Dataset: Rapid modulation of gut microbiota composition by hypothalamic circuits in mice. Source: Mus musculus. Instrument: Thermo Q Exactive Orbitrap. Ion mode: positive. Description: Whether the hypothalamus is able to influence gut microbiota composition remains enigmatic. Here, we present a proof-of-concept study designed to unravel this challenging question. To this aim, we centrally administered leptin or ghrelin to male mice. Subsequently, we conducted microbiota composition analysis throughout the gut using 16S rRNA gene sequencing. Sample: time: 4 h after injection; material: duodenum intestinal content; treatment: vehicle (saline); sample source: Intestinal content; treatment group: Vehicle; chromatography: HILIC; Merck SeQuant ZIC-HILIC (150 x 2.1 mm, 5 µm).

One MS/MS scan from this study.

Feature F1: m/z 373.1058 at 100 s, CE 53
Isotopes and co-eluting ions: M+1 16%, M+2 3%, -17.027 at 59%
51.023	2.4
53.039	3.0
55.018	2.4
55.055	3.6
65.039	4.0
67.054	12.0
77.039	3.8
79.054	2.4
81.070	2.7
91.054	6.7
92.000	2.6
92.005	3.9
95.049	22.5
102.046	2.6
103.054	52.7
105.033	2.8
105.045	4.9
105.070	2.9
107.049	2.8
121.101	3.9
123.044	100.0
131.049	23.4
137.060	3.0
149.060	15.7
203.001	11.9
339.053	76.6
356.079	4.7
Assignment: Small ions: 123.044 C7H7O2+, 103.054 C8H7+, 95.049 C6H7O+, 91.054 C7H7+, 67.054 C5H7+. No confident formula. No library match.
